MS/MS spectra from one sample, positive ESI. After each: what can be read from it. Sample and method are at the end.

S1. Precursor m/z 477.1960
70.065:100[C4H8N+] 72.080:40[C4H10N+] 86.096:8[C5H12N+] 110.071:7[C5H8N3+] 116.070:23[C5H10NO2+] 120.080:17[C8H10N+] 127.086:12[C6H11N2O+] 136.075:7[C8H10NO+] 169.133:10[C9H17N2O+] 187.108:31[C8H15N2O3+] 219.149:12[C13H19N2O+] 231.074:25[C10H12N2NaO3+] 231.098:19[C9H15N2O5+] 249.086:14 332.122:7[C14H19N3NaO5+] 360.117:8[C15H19N3NaO6+] 378.128:81[C15H21N3NaO7+ (loss of C5H9NO)] 477.196:30[C20H30N4NaO8+ precursor]
Ion C20H30N4NaO8+, likely [M+Na]+ of C20H30N4O8; structure open. Another ion of the same compound would help confirm this. (p = 0.73). It comes off at 3.3 min.

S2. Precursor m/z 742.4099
86.061:10 86.098:8 129.104:10 130.052:8 143.084:5 147.079:19[C8H9N3+•] 171.079:11[C10H9N3+•] 187.075:5[C12H11O2+] 197.168:9 204.102:12[C12H14NO2+] 225.164:5[C17H21+] 299.214:7 313.193:10 317.152:100[C18H17N6+] 327.209:9[C9H27N8O5+] 398.285:15 426.280:13 742.416:7[C32H56N9O11+ precursor]
Ion formula probably C32H56N9O11+. This scan alone may not settle the call. (p = 0.76). It comes off at 3.4 min.

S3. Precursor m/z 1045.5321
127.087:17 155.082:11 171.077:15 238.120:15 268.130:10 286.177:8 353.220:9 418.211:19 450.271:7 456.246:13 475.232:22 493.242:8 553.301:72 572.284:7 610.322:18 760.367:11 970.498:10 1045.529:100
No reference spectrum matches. No formula scored well. Losses from the precursor: C2H5NO2 to 970.498. By mass alone: 171.077 C7H11N2O3+, 155.082 C7H11N2O2+, 127.087 C6H11N2O+. It comes off at 3.4 min.

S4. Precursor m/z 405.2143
72.081:23[C4H10N+] 84.044:27[C4H6NO+] 86.096:65[C5H12N+] 120.081:28[C8H10N+] 130.050:47[C5H8NO3+] 130.065:36[C9H8N+] 132.081:23[C9H10N+] 141.102:80[C7H13N2O+] 147.076:39[C5H11N2O3+] 159.092:100[C10H11N2+] 170.060:30[C11H8NO+] 186.128:29[C13H16N+] 187.087:35[C11H11N2O+] 213.139:16[C14H17N2+] 231.113:16[C13H15N2O2+] 241.134:43[C15H17N2O+] 258.160:60[C15H20N3O+] 272.176:20[C16H22N3O+]
Tentatively CC(C)C(NC(=O)C(N)Cc1c[nH]c2ccccc12)C(=O)NC(C(=O)O)C(C)O or a related isomer (C20H28N4O5, [M+H]+). (p = 0.51). It comes off at 3.3 min.
Structure candidates for C20H28N4O5 [M+H]+, most likely first: CC(C)C(NC(=O)C(N)Cc1c[nH]c2ccccc12)C(=O)NC(C(=O)O)C(C)O 0.14 | none of these 0.86

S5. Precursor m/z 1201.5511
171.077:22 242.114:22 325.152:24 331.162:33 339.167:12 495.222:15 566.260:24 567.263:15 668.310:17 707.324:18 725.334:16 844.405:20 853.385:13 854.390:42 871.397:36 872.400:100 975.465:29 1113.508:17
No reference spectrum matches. No formula scored well. By mass alone: 171.077 C7H11N2O3+. It comes off at 3.3 min.

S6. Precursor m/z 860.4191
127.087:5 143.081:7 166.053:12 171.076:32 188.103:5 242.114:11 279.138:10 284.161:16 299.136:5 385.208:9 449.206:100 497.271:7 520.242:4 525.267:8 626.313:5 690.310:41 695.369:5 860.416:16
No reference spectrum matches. No formula scored well. By mass alone: 171.076 C7H11N2O3+, 143.081 C6H11N2O2+. It comes off at 3.4 min.

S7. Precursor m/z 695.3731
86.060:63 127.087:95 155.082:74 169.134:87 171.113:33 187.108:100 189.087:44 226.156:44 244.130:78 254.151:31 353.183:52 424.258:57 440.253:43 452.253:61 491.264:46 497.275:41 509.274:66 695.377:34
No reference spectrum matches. No formula scored well. By mass alone: 171.113 C8H15N2O2+, 169.134 C9H17N2O+, 155.082 C7H11N2O2+, 127.087 C6H11N2O+, 86.060 C4H8NO+. It comes off at 3.3 min.

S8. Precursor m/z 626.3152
84.081:28[C5H10N+] 86.096:42[C5H12N+] 115.086:40[C5H11N2O+] 116.070:20[C5H10NO2+] 185.092:39[C8H13N2O3+] 200.140:24[C9H18N3O2+] 213.087:41[C9H13N2O4+] 226.119:100[C10H16N3O3+] 266.114:32[C12H16N3O4+] 283.141:30[C12H19N4O4+] 284.125:53 327.167:32[C14H23N4O5+] 328.151:29 345.177:86[C14H25N4O6+] 381.142:20 396.225:24[C18H30N5O5+] 398.168:90[C16H24N5O7+] 511.250:83[C22H35N6O8+]
Ion formula probably C27H44N7O10+. Another ion of the same compound would help confirm this. (p = 0.75). It comes off at 3.3 min.

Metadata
Species: Burkholderia
Mass spectrometer: Orbitrap ID-X
Preparation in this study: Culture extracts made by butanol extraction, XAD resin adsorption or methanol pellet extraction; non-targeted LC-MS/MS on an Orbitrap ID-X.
Medium: M9
Method: Orbitrap ID-X LC-MS/MS
Extract: XAD resin
Study: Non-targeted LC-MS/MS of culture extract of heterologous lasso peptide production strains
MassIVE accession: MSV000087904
